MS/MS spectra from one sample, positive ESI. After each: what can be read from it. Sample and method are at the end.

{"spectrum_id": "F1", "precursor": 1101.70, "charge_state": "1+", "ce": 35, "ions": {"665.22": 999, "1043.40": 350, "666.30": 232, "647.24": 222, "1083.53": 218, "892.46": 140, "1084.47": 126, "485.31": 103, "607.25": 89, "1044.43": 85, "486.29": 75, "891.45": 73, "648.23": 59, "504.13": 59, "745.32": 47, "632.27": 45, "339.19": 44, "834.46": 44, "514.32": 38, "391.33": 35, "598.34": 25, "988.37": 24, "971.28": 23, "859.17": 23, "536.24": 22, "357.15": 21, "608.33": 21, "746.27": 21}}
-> [M+H]+ of C60H92N8O11; a weak lead is Aureobasidin A, CCC(C)C1NC(=O)C2CCCN2C(=O)C(Cc2ccccc2)N(C)C(=O)C(Cc2ccccc2)NC(=O)C(C(C)C)N(C)C(=O)C(C(C)CC)OC(=O)C(C(C)(C)O)N(C)C(=O)C(CC(C)C)NC(=O)C(C(C)C)N(C)C1=O or something close to it. Likely class: Peptidomimetics. A better scan would help confirm this. (p = 0.52). Retention time: 180 s.
Chance of each structure for C60H92N8O11 [M+H]+: Aureobasidin A, CCC(C)C1NC(=O)C2CCCN2C(=O)C(Cc2ccccc2)N(C)C(=O)C(Cc2ccccc2)NC(=O)C(C(C)C)N(C)C(=O)C(C(C)CC)OC(=O)C(C(C)(C)O)N(C)C(=O)C(CC(C)C)NC(=O)C(C(C)C)N(C)C1=O: 52%; CCC(C)C1OC(=O)C(C(C)(C)O)N(C)C(=O)C(CC(C)C)NC(=O)C(C(C)C)N(C)C(=O)C(CC(C)C)NC(=O)C2CCCN2C(=O)C(Cc2ccccc2)N(C)C(=O)C(Cc2ccccc2)NC(=O)C(C(C)C)N(C)C1=O: 10%; CCC(C)C1N=C(O)C2CCCN2C(=O)C(C(O)c2ccccc2)N(C)C(=O)C(Cc2ccccc2)N=C(O)C(C(C)C)N(C)C(=O)C(C(C)CC)OC(=O)C(C(C)C)N(C)C(=O)C(CC(C)C)N=C(O)C(C(C)C)N(C)C1=O: 4%; CCC(C)C1NC(=O)C2CCCN2C(=O)C(Cc2ccccc2)N(C)C(=O)C(Cc2ccccc2)NC(=O)C(C(C)C)N(C)C(=O)C(C(C)CC)OC(=O)C(C(O)CC)N(C)C(=O)C(CC(C)C)NC(=O)C(C(C)C)N(C)C1=O: 4%; none of these: 30%

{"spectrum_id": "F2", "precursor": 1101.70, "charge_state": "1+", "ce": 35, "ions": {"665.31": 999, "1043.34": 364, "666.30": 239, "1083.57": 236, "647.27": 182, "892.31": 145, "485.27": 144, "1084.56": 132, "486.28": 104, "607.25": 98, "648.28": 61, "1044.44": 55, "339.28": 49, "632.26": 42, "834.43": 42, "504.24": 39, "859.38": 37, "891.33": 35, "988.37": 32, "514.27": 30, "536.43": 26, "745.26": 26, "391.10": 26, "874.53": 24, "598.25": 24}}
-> [M+H]+ of C60H92N8O11; a weak lead is Aureobasidin A, CCC(C)C1NC(=O)C2CCCN2C(=O)C(Cc2ccccc2)N(C)C(=O)C(Cc2ccccc2)NC(=O)C(C(C)C)N(C)C(=O)C(C(C)CC)OC(=O)C(C(C)(C)O)N(C)C(=O)C(CC(C)C)NC(=O)C(C(C)C)N(C)C1=O or something close to it. Likely class: Peptidomimetics. A better scan would help confirm this. (p = 0.52). Retention time: 181 s.
Chance of each structure for C60H92N8O11 [M+H]+: Aureobasidin A, CCC(C)C1NC(=O)C2CCCN2C(=O)C(Cc2ccccc2)N(C)C(=O)C(Cc2ccccc2)NC(=O)C(C(C)C)N(C)C(=O)C(C(C)CC)OC(=O)C(C(C)(C)O)N(C)C(=O)C(CC(C)C)NC(=O)C(C(C)C)N(C)C1=O: 52%; CCC(C)C1OC(=O)C(C(C)(C)O)N(C)C(=O)C(CC(C)C)NC(=O)C(C(C)C)N(C)C(=O)C(CC(C)C)NC(=O)C2CCCN2C(=O)C(Cc2ccccc2)N(C)C(=O)C(Cc2ccccc2)NC(=O)C(C(C)C)N(C)C1=O: 10%; CCC(C)C1N=C(O)C2CCCN2C(=O)C(C(O)c2ccccc2)N(C)C(=O)C(Cc2ccccc2)N=C(O)C(C(C)C)N(C)C(=O)C(C(C)CC)OC(=O)C(C(C)C)N(C)C(=O)C(CC(C)C)N=C(O)C(C(C)C)N(C)C1=O: 4%; CCC(C)C1NC(=O)C2CCCN2C(=O)C(Cc2ccccc2)N(C)C(=O)C(Cc2ccccc2)NC(=O)C(C(C)C)N(C)C(=O)C(C(C)CC)OC(=O)C(C(O)CC)N(C)C(=O)C(CC(C)C)NC(=O)C(C(C)C)N(C)C1=O: 4%; none of these: 30%

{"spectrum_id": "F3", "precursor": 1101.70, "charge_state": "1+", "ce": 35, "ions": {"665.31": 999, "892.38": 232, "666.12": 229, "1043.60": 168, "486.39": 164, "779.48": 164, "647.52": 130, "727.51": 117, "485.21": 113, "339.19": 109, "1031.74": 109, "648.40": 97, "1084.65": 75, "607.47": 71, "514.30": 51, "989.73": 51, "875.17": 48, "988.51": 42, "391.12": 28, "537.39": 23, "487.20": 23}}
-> [M+H]+ of C60H92N8O11; a weak lead is Aureobasidin A, CCC(C)C1NC(=O)C2CCCN2C(=O)C(Cc2ccccc2)N(C)C(=O)C(Cc2ccccc2)NC(=O)C(C(C)C)N(C)C(=O)C(C(C)CC)OC(=O)C(C(C)(C)O)N(C)C(=O)C(CC(C)C)NC(=O)C(C(C)C)N(C)C1=O or something close to it. A better scan would help confirm this. (p = 0.52). Retention time: 183 s.
Chance of each structure for C60H92N8O11 [M+H]+: Aureobasidin A, CCC(C)C1NC(=O)C2CCCN2C(=O)C(Cc2ccccc2)N(C)C(=O)C(Cc2ccccc2)NC(=O)C(C(C)C)N(C)C(=O)C(C(C)CC)OC(=O)C(C(C)(C)O)N(C)C(=O)C(CC(C)C)NC(=O)C(C(C)C)N(C)C1=O: 52%; CCC(C)C1OC(=O)C(C(C)(C)O)N(C)C(=O)C(CC(C)C)NC(=O)C(C(C)C)N(C)C(=O)C(CC(C)C)NC(=O)C2CCCN2C(=O)C(Cc2ccccc2)N(C)C(=O)C(Cc2ccccc2)NC(=O)C(C(C)C)N(C)C1=O: 4%; none of these: 44%

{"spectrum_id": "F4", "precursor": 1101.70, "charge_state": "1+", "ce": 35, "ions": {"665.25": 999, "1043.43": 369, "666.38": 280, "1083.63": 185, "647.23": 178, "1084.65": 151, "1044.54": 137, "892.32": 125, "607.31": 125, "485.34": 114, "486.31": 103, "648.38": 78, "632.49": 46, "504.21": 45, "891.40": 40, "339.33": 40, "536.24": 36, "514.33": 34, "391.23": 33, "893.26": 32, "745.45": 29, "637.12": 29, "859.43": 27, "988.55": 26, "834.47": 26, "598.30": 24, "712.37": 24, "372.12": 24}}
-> [M+H]+ of C60H92N8O11; a weak lead is Aureobasidin A, CCC(C)C1NC(=O)C2CCCN2C(=O)C(Cc2ccccc2)N(C)C(=O)C(Cc2ccccc2)NC(=O)C(C(C)C)N(C)C(=O)C(C(C)CC)OC(=O)C(C(C)(C)O)N(C)C(=O)C(CC(C)C)NC(=O)C(C(C)C)N(C)C1=O or something close to it. Likely class: Peptidomimetics. A better scan would help confirm this. (p = 0.52). Retention time: 185 s.
Chance of each structure for C60H92N8O11 [M+H]+: Aureobasidin A, CCC(C)C1NC(=O)C2CCCN2C(=O)C(Cc2ccccc2)N(C)C(=O)C(Cc2ccccc2)NC(=O)C(C(C)C)N(C)C(=O)C(C(C)CC)OC(=O)C(C(C)(C)O)N(C)C(=O)C(CC(C)C)NC(=O)C(C(C)C)N(C)C1=O: 52%; CCC(C)C1OC(=O)C(C(C)(C)O)N(C)C(=O)C(CC(C)C)NC(=O)C(C(C)C)N(C)C(=O)C(CC(C)C)NC(=O)C2CCCN2C(=O)C(Cc2ccccc2)N(C)C(=O)C(Cc2ccccc2)NC(=O)C(C(C)C)N(C)C1=O: 10%; CCC(C)C1N=C(O)C2CCCN2C(=O)C(C(O)c2ccccc2)N(C)C(=O)C(Cc2ccccc2)N=C(O)C(C(C)C)N(C)C(=O)C(C(C)CC)OC(=O)C(C(C)C)N(C)C(=O)C(CC(C)C)N=C(O)C(C(C)C)N(C)C1=O: 4%; CCC(C)C1NC(=O)C2CCCN2C(=O)C(Cc2ccccc2)N(C)C(=O)C(Cc2ccccc2)NC(=O)C(C(C)C)N(C)C(=O)C(C(C)CC)OC(=O)C(C(O)CC)N(C)C(=O)C(CC(C)C)NC(=O)C(C(C)C)N(C)C1=O: 4%; none of these: 30%

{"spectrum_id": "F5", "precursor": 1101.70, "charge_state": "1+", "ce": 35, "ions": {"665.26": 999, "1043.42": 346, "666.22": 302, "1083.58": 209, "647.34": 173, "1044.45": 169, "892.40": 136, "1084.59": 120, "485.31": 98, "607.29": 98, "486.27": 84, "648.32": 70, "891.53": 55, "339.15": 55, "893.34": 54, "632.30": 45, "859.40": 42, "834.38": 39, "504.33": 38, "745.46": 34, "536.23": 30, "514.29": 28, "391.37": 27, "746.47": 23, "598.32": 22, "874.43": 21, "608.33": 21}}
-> [M+H]+ of C60H92N8O11; a weak lead is Aureobasidin A, CCC(C)C1NC(=O)C2CCCN2C(=O)C(Cc2ccccc2)N(C)C(=O)C(Cc2ccccc2)NC(=O)C(C(C)C)N(C)C(=O)C(C(C)CC)OC(=O)C(C(C)(C)O)N(C)C(=O)C(CC(C)C)NC(=O)C(C(C)C)N(C)C1=O or something close to it. (p = 0.56). Retention time: 186 s.
Chance of each structure for C60H92N8O11 [M+H]+: Aureobasidin A, CCC(C)C1NC(=O)C2CCCN2C(=O)C(Cc2ccccc2)N(C)C(=O)C(Cc2ccccc2)NC(=O)C(C(C)C)N(C)C(=O)C(C(C)CC)OC(=O)C(C(C)(C)O)N(C)C(=O)C(CC(C)C)NC(=O)C(C(C)C)N(C)C1=O: 56%; none of these: 44%

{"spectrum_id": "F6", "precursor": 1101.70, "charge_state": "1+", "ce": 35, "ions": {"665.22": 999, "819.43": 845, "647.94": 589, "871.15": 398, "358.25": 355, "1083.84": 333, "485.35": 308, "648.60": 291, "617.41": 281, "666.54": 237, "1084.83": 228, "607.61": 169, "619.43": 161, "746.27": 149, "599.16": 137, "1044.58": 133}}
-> [M+H]+ of C60H92N8O11; a weak lead is Aureobasidin A, CCC(C)C1NC(=O)C2CCCN2C(=O)C(Cc2ccccc2)N(C)C(=O)C(Cc2ccccc2)NC(=O)C(C(C)C)N(C)C(=O)C(C(C)CC)OC(=O)C(C(C)(C)O)N(C)C(=O)C(CC(C)C)NC(=O)C(C(C)C)N(C)C1=O or something close to it. A better scan would help confirm this. (p = 0.52). Retention time: 186 s.
Chance of each structure for C60H92N8O11 [M+H]+: Aureobasidin A, CCC(C)C1NC(=O)C2CCCN2C(=O)C(Cc2ccccc2)N(C)C(=O)C(Cc2ccccc2)NC(=O)C(C(C)C)N(C)C(=O)C(C(C)CC)OC(=O)C(C(C)(C)O)N(C)C(=O)C(CC(C)C)NC(=O)C(C(C)C)N(C)C1=O: 52%; CCC(C)C1OC(=O)C(C(C)(C)O)N(C)C(=O)C(CC(C)C)NC(=O)C(C(C)C)N(C)C(=O)C(CC(C)C)NC(=O)C2CCCN2C(=O)C(Cc2ccccc2)N(C)C(=O)C(Cc2ccccc2)NC(=O)C(C(C)C)N(C)C1=O: 5%; none of these: 43%

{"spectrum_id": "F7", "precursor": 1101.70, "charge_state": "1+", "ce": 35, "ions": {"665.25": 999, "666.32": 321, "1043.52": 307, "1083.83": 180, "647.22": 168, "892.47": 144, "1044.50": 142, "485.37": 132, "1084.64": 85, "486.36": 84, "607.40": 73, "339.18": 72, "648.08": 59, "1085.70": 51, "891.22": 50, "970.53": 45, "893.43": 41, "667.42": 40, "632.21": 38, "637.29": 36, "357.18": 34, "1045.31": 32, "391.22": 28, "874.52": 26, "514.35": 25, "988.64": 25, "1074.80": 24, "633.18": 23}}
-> [M+H]+ of C60H92N8O11; a weak lead is Aureobasidin A, CCC(C)C1NC(=O)C2CCCN2C(=O)C(Cc2ccccc2)N(C)C(=O)C(Cc2ccccc2)NC(=O)C(C(C)C)N(C)C(=O)C(C(C)CC)OC(=O)C(C(C)(C)O)N(C)C(=O)C(CC(C)C)NC(=O)C(C(C)C)N(C)C1=O or something close to it. A better scan would help confirm this. (p = 0.58). Retention time: 187 s.
Chance of each structure for C60H92N8O11 [M+H]+: Aureobasidin A, CCC(C)C1NC(=O)C2CCCN2C(=O)C(Cc2ccccc2)N(C)C(=O)C(Cc2ccccc2)NC(=O)C(C(C)C)N(C)C(=O)C(C(C)CC)OC(=O)C(C(C)(C)O)N(C)C(=O)C(CC(C)C)NC(=O)C(C(C)C)N(C)C1=O: 58%; CCC(C)C1OC(=O)C(C(C)(C)O)N(C)C(=O)C(CC(C)C)NC(=O)C(C(C)C)N(C)C(=O)C(CC(C)C)NC(=O)C2CCCN2C(=O)C(Cc2ccccc2)N(C)C(=O)C(Cc2ccccc2)NC(=O)C(C(C)C)N(C)C1=O: 3%; none of these: 39%

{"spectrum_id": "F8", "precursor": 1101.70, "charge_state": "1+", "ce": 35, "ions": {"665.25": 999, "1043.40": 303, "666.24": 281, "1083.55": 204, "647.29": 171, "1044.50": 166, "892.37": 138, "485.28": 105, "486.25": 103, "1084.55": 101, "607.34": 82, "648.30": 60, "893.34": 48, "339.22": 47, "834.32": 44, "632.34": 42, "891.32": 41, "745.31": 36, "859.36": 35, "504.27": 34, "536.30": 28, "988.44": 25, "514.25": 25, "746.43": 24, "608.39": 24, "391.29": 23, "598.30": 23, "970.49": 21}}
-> [M+H]+ of C60H92N8O11; a weak lead is Aureobasidin A, CCC(C)C1NC(=O)C2CCCN2C(=O)C(Cc2ccccc2)N(C)C(=O)C(Cc2ccccc2)NC(=O)C(C(C)C)N(C)C(=O)C(C(C)CC)OC(=O)C(C(C)(C)O)N(C)C(=O)C(CC(C)C)NC(=O)C(C(C)C)N(C)C1=O or something close to it. (p = 0.56). Retention time: 188 s.
Chance of each structure for C60H92N8O11 [M+H]+: Aureobasidin A, CCC(C)C1NC(=O)C2CCCN2C(=O)C(Cc2ccccc2)N(C)C(=O)C(Cc2ccccc2)NC(=O)C(C(C)C)N(C)C(=O)C(C(C)CC)OC(=O)C(C(C)(C)O)N(C)C(=O)C(CC(C)C)NC(=O)C(C(C)C)N(C)C1=O: 56%; none of these: 44%

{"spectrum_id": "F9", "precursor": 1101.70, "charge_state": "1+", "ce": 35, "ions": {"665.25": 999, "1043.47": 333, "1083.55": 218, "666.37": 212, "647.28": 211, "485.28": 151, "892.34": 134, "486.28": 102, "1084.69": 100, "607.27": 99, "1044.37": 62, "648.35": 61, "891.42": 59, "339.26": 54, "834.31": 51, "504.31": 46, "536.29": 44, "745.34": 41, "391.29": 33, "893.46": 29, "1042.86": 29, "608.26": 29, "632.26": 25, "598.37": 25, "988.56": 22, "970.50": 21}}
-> [M+H]+ of C60H92N8O11; a weak lead is Aureobasidin A, CCC(C)C1NC(=O)C2CCCN2C(=O)C(Cc2ccccc2)N(C)C(=O)C(Cc2ccccc2)NC(=O)C(C(C)C)N(C)C(=O)C(C(C)CC)OC(=O)C(C(C)(C)O)N(C)C(=O)C(CC(C)C)NC(=O)C(C(C)C)N(C)C1=O or something close to it. A better scan would help confirm this. (p = 0.58). Retention time: 189 s.
Chance of each structure for C60H92N8O11 [M+H]+: Aureobasidin A, CCC(C)C1NC(=O)C2CCCN2C(=O)C(Cc2ccccc2)N(C)C(=O)C(Cc2ccccc2)NC(=O)C(C(C)C)N(C)C(=O)C(C(C)CC)OC(=O)C(C(C)(C)O)N(C)C(=O)C(CC(C)C)NC(=O)C(C(C)C)N(C)C1=O: 58%; CCC(C)C1OC(=O)C(C(C)(C)O)N(C)C(=O)C(CC(C)C)NC(=O)C(C(C)C)N(C)C(=O)C(CC(C)C)NC(=O)C2CCCN2C(=O)C(Cc2ccccc2)N(C)C(=O)C(Cc2ccccc2)NC(=O)C(C(C)C)N(C)C1=O: 3%; none of these: 39%

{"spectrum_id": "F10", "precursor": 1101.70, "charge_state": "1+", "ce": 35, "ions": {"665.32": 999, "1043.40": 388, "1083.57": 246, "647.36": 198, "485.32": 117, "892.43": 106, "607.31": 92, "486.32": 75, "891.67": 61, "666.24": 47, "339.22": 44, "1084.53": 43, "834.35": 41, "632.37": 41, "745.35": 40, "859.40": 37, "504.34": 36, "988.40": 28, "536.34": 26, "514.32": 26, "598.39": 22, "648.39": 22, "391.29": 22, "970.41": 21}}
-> [M+H]+ of C60H92N8O11; a weak lead is Aureobasidin A, CCC(C)C1NC(=O)C2CCCN2C(=O)C(Cc2ccccc2)N(C)C(=O)C(Cc2ccccc2)NC(=O)C(C(C)C)N(C)C(=O)C(C(C)CC)OC(=O)C(C(C)(C)O)N(C)C(=O)C(CC(C)C)NC(=O)C(C(C)C)N(C)C1=O or something close to it. A better scan would help confirm this. (p = 0.58). Retention time: 190 s.
Chance of each structure for C60H92N8O11 [M+H]+: Aureobasidin A, CCC(C)C1NC(=O)C2CCCN2C(=O)C(Cc2ccccc2)N(C)C(=O)C(Cc2ccccc2)NC(=O)C(C(C)C)N(C)C(=O)C(C(C)CC)OC(=O)C(C(C)(C)O)N(C)C(=O)C(CC(C)C)NC(=O)C(C(C)C)N(C)C1=O: 58%; CCC(C)C1OC(=O)C(C(C)(C)O)N(C)C(=O)C(CC(C)C)NC(=O)C(C(C)C)N(C)C(=O)C(CC(C)C)NC(=O)C2CCCN2C(=O)C(Cc2ccccc2)N(C)C(=O)C(Cc2ccccc2)NC(=O)C(C(C)C)N(C)C1=O: 3%; none of these: 39%

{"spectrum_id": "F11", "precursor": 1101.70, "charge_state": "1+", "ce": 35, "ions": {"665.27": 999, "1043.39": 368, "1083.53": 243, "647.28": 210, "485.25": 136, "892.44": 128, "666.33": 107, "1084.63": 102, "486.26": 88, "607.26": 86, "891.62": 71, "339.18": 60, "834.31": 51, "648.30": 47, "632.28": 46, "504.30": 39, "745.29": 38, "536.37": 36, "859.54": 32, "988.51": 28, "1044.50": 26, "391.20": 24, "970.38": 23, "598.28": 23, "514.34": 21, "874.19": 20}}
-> [M+H]+ of C60H92N8O11; a weak lead is Aureobasidin A, CCC(C)C1NC(=O)C2CCCN2C(=O)C(Cc2ccccc2)N(C)C(=O)C(Cc2ccccc2)NC(=O)C(C(C)C)N(C)C(=O)C(C(C)CC)OC(=O)C(C(C)(C)O)N(C)C(=O)C(CC(C)C)NC(=O)C(C(C)C)N(C)C1=O or something close to it. A better scan would help confirm this. (p = 0.58). Retention time: 191 s.
Chance of each structure for C60H92N8O11 [M+H]+: Aureobasidin A, CCC(C)C1NC(=O)C2CCCN2C(=O)C(Cc2ccccc2)N(C)C(=O)C(Cc2ccccc2)NC(=O)C(C(C)C)N(C)C(=O)C(C(C)CC)OC(=O)C(C(C)(C)O)N(C)C(=O)C(CC(C)C)NC(=O)C(C(C)C)N(C)C1=O: 58%; CCC(C)C1OC(=O)C(C(C)(C)O)N(C)C(=O)C(CC(C)C)NC(=O)C(C(C)C)N(C)C(=O)C(CC(C)C)NC(=O)C2CCCN2C(=O)C(Cc2ccccc2)N(C)C(=O)C(Cc2ccccc2)NC(=O)C(C(C)C)N(C)C1=O: 3%; none of these: 39%

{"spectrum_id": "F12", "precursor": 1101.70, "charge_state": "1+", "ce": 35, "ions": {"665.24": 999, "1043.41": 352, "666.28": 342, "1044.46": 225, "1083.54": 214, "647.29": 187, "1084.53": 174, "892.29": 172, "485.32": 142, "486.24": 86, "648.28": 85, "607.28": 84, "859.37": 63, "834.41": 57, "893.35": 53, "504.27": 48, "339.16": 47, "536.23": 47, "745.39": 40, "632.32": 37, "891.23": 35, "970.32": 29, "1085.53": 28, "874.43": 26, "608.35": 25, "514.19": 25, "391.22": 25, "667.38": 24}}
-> [M+H]+ of C60H92N8O11; a weak lead is Aureobasidin A, CCC(C)C1NC(=O)C2CCCN2C(=O)C(Cc2ccccc2)N(C)C(=O)C(Cc2ccccc2)NC(=O)C(C(C)C)N(C)C(=O)C(C(C)CC)OC(=O)C(C(C)(C)O)N(C)C(=O)C(CC(C)C)NC(=O)C(C(C)C)N(C)C1=O or something close to it. A better scan would help confirm this. (p = 0.58). Retention time: 193 s.
Chance of each structure for C60H92N8O11 [M+H]+: Aureobasidin A, CCC(C)C1NC(=O)C2CCCN2C(=O)C(Cc2ccccc2)N(C)C(=O)C(Cc2ccccc2)NC(=O)C(C(C)C)N(C)C(=O)C(C(C)CC)OC(=O)C(C(C)(C)O)N(C)C(=O)C(CC(C)C)NC(=O)C(C(C)C)N(C)C1=O: 58%; CCC(C)C1OC(=O)C(C(C)(C)O)N(C)C(=O)C(CC(C)C)NC(=O)C(C(C)C)N(C)C(=O)C(CC(C)C)NC(=O)C2CCCN2C(=O)C(Cc2ccccc2)N(C)C(=O)C(Cc2ccccc2)NC(=O)C(C(C)C)N(C)C1=O: 3%; none of these: 39%

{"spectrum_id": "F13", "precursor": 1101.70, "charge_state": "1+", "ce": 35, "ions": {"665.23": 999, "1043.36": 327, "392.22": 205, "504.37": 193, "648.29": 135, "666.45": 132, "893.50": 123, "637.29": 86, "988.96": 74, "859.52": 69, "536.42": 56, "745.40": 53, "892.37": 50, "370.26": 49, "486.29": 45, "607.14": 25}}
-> [M+H]+ of C60H92N8O11; a weak lead is Aureobasidin A, CCC(C)C1NC(=O)C2CCCN2C(=O)C(Cc2ccccc2)N(C)C(=O)C(Cc2ccccc2)NC(=O)C(C(C)C)N(C)C(=O)C(C(C)CC)OC(=O)C(C(C)(C)O)N(C)C(=O)C(CC(C)C)NC(=O)C(C(C)C)N(C)C1=O or something close to it. (p = 0.54). Retention time: 194 s.
Chance of each structure for C60H92N8O11 [M+H]+: Aureobasidin A, CCC(C)C1NC(=O)C2CCCN2C(=O)C(Cc2ccccc2)N(C)C(=O)C(Cc2ccccc2)NC(=O)C(C(C)C)N(C)C(=O)C(C(C)CC)OC(=O)C(C(C)(C)O)N(C)C(=O)C(CC(C)C)NC(=O)C(C(C)C)N(C)C1=O: 44%; none of these: 56%

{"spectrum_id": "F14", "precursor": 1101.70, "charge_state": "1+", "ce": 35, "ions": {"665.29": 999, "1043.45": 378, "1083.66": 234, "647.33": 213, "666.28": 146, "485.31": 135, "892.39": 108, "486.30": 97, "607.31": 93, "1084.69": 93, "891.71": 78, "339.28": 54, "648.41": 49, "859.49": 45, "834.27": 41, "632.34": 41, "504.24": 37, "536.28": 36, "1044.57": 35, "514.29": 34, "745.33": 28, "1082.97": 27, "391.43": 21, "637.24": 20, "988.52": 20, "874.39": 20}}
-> [M+H]+ of C60H92N8O11; a weak lead is Aureobasidin A, CCC(C)C1NC(=O)C2CCCN2C(=O)C(Cc2ccccc2)N(C)C(=O)C(Cc2ccccc2)NC(=O)C(C(C)C)N(C)C(=O)C(C(C)CC)OC(=O)C(C(C)(C)O)N(C)C(=O)C(CC(C)C)NC(=O)C(C(C)C)N(C)C1=O or something close to it. (p = 0.62). Retention time: 195 s.
Chance of each structure for C60H92N8O11 [M+H]+: Aureobasidin A, CCC(C)C1NC(=O)C2CCCN2C(=O)C(Cc2ccccc2)N(C)C(=O)C(Cc2ccccc2)NC(=O)C(C(C)C)N(C)C(=O)C(C(C)CC)OC(=O)C(C(C)(C)O)N(C)C(=O)C(CC(C)C)NC(=O)C(C(C)C)N(C)C1=O: 62%; CCC(C)C1OC(=O)C(C(C)(C)O)N(C)C(=O)C(CC(C)C)NC(=O)C(C(C)C)N(C)C(=O)C(CC(C)C)NC(=O)C2CCCN2C(=O)C(Cc2ccccc2)N(C)C(=O)C(Cc2ccccc2)NC(=O)C(C(C)C)N(C)C1=O: 4%; none of these: 34%

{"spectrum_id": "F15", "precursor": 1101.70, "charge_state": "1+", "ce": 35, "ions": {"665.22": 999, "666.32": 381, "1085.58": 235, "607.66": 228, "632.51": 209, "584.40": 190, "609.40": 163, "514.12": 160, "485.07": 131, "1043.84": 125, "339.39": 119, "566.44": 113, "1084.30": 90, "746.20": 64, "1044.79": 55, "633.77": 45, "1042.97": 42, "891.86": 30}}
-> [M+H]+ of C60H92N8O11; a weak lead is Aureobasidin A, CCC(C)C1NC(=O)C2CCCN2C(=O)C(Cc2ccccc2)N(C)C(=O)C(Cc2ccccc2)NC(=O)C(C(C)C)N(C)C(=O)C(C(C)CC)OC(=O)C(C(C)(C)O)N(C)C(=O)C(CC(C)C)NC(=O)C(C(C)C)N(C)C1=O or something close to it. A better scan would help confirm this. (p = 0.58). Retention time: 196 s.
Chance of each structure for C60H92N8O11 [M+H]+: Aureobasidin A, CCC(C)C1NC(=O)C2CCCN2C(=O)C(Cc2ccccc2)N(C)C(=O)C(Cc2ccccc2)NC(=O)C(C(C)C)N(C)C(=O)C(C(C)CC)OC(=O)C(C(C)(C)O)N(C)C(=O)C(CC(C)C)NC(=O)C(C(C)C)N(C)C1=O: 58%; CCC(C)C1OC(=O)C(C(C)(C)O)N(C)C(=O)C(CC(C)C)NC(=O)C(C(C)C)N(C)C(=O)C(CC(C)C)NC(=O)C2CCCN2C(=O)C(Cc2ccccc2)N(C)C(=O)C(Cc2ccccc2)NC(=O)C(C(C)C)N(C)C1=O: 3%; none of these: 39%

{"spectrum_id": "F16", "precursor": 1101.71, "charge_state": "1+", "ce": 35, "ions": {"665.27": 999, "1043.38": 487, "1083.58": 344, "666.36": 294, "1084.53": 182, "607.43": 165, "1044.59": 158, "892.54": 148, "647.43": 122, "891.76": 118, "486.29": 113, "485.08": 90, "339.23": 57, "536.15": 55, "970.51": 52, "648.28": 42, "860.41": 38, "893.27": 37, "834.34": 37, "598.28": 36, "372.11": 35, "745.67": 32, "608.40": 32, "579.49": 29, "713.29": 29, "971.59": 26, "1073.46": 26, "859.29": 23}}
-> [M+H]+ of C60H92N8O11; a weak lead is Aureobasidin A, CCC(C)C1NC(=O)C2CCCN2C(=O)C(Cc2ccccc2)N(C)C(=O)C(Cc2ccccc2)NC(=O)C(C(C)C)N(C)C(=O)C(C(C)CC)OC(=O)C(C(C)(C)O)N(C)C(=O)C(CC(C)C)NC(=O)C(C(C)C)N(C)C1=O or something close to it. (p = 0.57). Retention time: 197 s.
Chance of each structure for C60H92N8O11 [M+H]+: Aureobasidin A, CCC(C)C1NC(=O)C2CCCN2C(=O)C(Cc2ccccc2)N(C)C(=O)C(Cc2ccccc2)NC(=O)C(C(C)C)N(C)C(=O)C(C(C)CC)OC(=O)C(C(C)(C)O)N(C)C(=O)C(CC(C)C)NC(=O)C(C(C)C)N(C)C1=O: 57%; none of these: 43%

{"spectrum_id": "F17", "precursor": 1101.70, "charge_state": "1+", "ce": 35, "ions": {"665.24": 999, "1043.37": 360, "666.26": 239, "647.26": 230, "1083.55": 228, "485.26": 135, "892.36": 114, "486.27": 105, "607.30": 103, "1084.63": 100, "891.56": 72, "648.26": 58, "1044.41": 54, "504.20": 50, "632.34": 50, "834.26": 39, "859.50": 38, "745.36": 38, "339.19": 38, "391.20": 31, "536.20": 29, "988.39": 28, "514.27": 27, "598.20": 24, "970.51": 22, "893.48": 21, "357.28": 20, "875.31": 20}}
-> [M+H]+ of C60H92N8O11; a weak lead is Aureobasidin A, CCC(C)C1NC(=O)C2CCCN2C(=O)C(Cc2ccccc2)N(C)C(=O)C(Cc2ccccc2)NC(=O)C(C(C)C)N(C)C(=O)C(C(C)CC)OC(=O)C(C(C)(C)O)N(C)C(=O)C(CC(C)C)NC(=O)C(C(C)C)N(C)C1=O or something close to it. A better scan would help confirm this. (p = 0.58). Retention time: 199 s.
Chance of each structure for C60H92N8O11 [M+H]+: Aureobasidin A, CCC(C)C1NC(=O)C2CCCN2C(=O)C(Cc2ccccc2)N(C)C(=O)C(Cc2ccccc2)NC(=O)C(C(C)C)N(C)C(=O)C(C(C)CC)OC(=O)C(C(C)(C)O)N(C)C(=O)C(CC(C)C)NC(=O)C(C(C)C)N(C)C1=O: 58%; CCC(C)C1OC(=O)C(C(C)(C)O)N(C)C(=O)C(CC(C)C)NC(=O)C(C(C)C)N(C)C(=O)C(CC(C)C)NC(=O)C2CCCN2C(=O)C(Cc2ccccc2)N(C)C(=O)C(Cc2ccccc2)NC(=O)C(C(C)C)N(C)C1=O: 3%; none of these: 39%

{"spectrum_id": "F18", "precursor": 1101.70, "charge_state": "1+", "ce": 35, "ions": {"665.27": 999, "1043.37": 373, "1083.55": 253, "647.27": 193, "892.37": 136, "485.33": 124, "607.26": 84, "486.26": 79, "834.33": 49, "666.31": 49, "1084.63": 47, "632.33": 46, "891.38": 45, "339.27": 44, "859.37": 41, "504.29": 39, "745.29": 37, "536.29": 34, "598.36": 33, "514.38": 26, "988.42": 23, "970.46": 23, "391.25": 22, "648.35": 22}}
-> [M+H]+ of C60H92N8O11; a weak lead is Aureobasidin A, CCC(C)C1NC(=O)C2CCCN2C(=O)C(Cc2ccccc2)N(C)C(=O)C(Cc2ccccc2)NC(=O)C(C(C)C)N(C)C(=O)C(C(C)CC)OC(=O)C(C(C)(C)O)N(C)C(=O)C(CC(C)C)NC(=O)C(C(C)C)N(C)C1=O or something close to it. A better scan would help confirm this. (p = 0.58). Retention time: 199 s.
Chance of each structure for C60H92N8O11 [M+H]+: Aureobasidin A, CCC(C)C1NC(=O)C2CCCN2C(=O)C(Cc2ccccc2)N(C)C(=O)C(Cc2ccccc2)NC(=O)C(C(C)C)N(C)C(=O)C(C(C)CC)OC(=O)C(C(C)(C)O)N(C)C(=O)C(CC(C)C)NC(=O)C(C(C)C)N(C)C1=O: 58%; CCC(C)C1OC(=O)C(C(C)(C)O)N(C)C(=O)C(CC(C)C)NC(=O)C(C(C)C)N(C)C(=O)C(CC(C)C)NC(=O)C2CCCN2C(=O)C(Cc2ccccc2)N(C)C(=O)C(Cc2ccccc2)NC(=O)C(C(C)C)N(C)C1=O: 3%; none of these: 39%

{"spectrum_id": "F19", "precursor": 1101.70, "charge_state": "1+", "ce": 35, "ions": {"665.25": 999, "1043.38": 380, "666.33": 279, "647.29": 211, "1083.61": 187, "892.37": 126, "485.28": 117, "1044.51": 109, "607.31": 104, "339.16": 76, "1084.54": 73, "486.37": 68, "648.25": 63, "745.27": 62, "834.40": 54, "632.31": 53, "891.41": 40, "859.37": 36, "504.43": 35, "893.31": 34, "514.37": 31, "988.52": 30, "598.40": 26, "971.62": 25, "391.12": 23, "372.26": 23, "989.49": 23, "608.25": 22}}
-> [M+H]+ of C60H92N8O11; a weak lead is Aureobasidin A, CCC(C)C1NC(=O)C2CCCN2C(=O)C(Cc2ccccc2)N(C)C(=O)C(Cc2ccccc2)NC(=O)C(C(C)C)N(C)C(=O)C(C(C)CC)OC(=O)C(C(C)(C)O)N(C)C(=O)C(CC(C)C)NC(=O)C(C(C)C)N(C)C1=O or something close to it. (p = 0.56). Retention time: 200 s.
Chance of each structure for C60H92N8O11 [M+H]+: Aureobasidin A, CCC(C)C1NC(=O)C2CCCN2C(=O)C(Cc2ccccc2)N(C)C(=O)C(Cc2ccccc2)NC(=O)C(C(C)C)N(C)C(=O)C(C(C)CC)OC(=O)C(C(C)(C)O)N(C)C(=O)C(CC(C)C)NC(=O)C(C(C)C)N(C)C1=O: 56%; none of these: 44%

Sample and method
Instrument: LTQ-FT (Thermo Fisher Scientific)
This injection: blank or medium control
Data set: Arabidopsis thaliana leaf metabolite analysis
